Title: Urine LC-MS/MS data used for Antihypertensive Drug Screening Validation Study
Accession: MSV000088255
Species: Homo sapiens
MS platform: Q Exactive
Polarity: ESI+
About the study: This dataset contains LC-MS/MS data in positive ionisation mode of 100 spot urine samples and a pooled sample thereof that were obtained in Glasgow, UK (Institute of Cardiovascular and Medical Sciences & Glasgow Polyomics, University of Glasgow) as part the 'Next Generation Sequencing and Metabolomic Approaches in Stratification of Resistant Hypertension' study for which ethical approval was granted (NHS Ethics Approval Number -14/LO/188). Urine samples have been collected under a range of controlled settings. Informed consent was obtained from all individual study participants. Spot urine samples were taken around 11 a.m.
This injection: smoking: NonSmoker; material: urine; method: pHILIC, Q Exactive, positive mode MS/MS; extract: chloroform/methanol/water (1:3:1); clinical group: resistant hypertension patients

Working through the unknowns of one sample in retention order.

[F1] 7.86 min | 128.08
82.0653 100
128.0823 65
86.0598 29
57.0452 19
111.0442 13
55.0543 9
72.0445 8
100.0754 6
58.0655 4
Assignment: By mass alone: 100.0754 C5H10NO+, 86.0598 C4H8NO+, 72.0445 C3H6NO+, 55.0543 C4H7+. Formula: undetermined. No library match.

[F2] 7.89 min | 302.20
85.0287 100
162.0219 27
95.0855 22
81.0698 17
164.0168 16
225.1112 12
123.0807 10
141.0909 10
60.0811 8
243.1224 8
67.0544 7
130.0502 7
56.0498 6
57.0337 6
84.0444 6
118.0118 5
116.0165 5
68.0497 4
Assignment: By mass alone: 123.0807 C8H11O+, 95.0855 C7H11+, 85.0287 C4H5O2+, 84.0444 C4H6NO+, 81.0698 C6H9+, 67.0544 C5H7+, 60.0811 C3H10N+, 57.0337 C3H5O+, 56.0498 C3H6N+. Commonly read as 85.0287 (the acylcarnitine marker), though other structures fit. Formula: undetermined. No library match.

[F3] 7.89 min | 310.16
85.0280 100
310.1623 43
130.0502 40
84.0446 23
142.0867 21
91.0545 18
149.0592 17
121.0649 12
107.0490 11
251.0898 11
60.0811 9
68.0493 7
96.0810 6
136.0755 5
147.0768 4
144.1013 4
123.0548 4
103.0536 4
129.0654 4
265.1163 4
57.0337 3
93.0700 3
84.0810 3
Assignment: By mass alone: 142.0867 C7H12NO2+, 136.0755 C8H10NO+, 130.0502 C5H8NO3+, 121.0649 C8H9O+, 107.0490 C7H7O+, 96.0810 C6H10N+, 91.0545 C7H7+, 85.0280 C4H5O2+, 84.0446 C4H6NO+, 68.0493 C4H6N+, 60.0811 C3H10N+. Commonly read as 91.0545 (benzyl or tropylium), 85.0280 (the acylcarnitine marker), 84.0446 (glutamate or glutamine fragment), though other structures fit. Formula: undetermined. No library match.

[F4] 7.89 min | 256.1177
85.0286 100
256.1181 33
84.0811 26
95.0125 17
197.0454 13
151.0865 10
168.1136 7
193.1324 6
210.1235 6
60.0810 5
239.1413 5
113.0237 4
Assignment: By mass alone: 151.0865 C8H11N2O+, 95.0125 C5H3O2+, 85.0286 C4H5O2+, 84.0811 C5H10N+. Commonly read as 85.0286 (the acylcarnitine marker), 84.0811 (lysine or pipecolate immonium), though other structures fit. Formula: undetermined. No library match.

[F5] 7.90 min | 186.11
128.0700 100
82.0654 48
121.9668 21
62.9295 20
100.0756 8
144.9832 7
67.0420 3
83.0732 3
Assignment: Formula: undetermined. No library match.

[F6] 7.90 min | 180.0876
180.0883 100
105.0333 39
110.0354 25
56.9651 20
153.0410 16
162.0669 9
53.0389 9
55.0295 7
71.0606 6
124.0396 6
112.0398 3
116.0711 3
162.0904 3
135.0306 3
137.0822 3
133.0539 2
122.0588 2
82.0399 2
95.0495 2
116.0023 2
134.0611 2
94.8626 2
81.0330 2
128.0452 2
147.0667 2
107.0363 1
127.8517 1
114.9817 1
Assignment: By mass alone: 137.0822 C6H9N4+, 135.0306 C5H3N4O+, 124.0396 C6H6NO2+, 105.0333 C7H5O+, 82.0399 C3H4N3+, 71.0606 C3H7N2+, 55.0295 C2H3N2+. Commonly read as 105.0333 (benzoyl), though other structures fit. Formula: undetermined. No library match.

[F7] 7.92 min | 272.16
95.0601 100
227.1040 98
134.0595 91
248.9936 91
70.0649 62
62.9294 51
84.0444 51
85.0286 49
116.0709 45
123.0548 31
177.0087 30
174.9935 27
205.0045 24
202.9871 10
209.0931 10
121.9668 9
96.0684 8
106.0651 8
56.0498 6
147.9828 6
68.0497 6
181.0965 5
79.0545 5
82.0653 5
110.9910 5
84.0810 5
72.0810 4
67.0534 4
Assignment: By mass alone: 116.0709 C5H10NO2+, 106.0651 C7H8N+, 95.0601 C5H7N2+, 85.0286 C4H5O2+, 84.0444 C4H6NO+, 79.0545 C6H7+, 70.0649 C4H8N+, 68.0497 C4H6N+, 56.0498 C3H6N+. Commonly read as 84.0444 (glutamate or glutamine fragment), 70.0649 (proline immonium), though other structures fit. Formula: undetermined. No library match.

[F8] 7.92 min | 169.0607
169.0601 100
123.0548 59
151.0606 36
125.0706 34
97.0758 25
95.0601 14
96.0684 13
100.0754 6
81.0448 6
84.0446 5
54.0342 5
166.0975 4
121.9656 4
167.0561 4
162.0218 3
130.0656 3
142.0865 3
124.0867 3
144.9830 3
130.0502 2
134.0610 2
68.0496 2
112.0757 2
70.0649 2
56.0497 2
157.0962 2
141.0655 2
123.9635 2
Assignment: By mass alone: 125.0706 C6H9N2O+, 123.0548 C6H7N2O+, 97.0758 C5H9N2+, 95.0601 C5H7N2+, 84.0446 C4H6NO+, 81.0448 C4H5N2+, 54.0342 C3H4N+. Formula: undetermined. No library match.
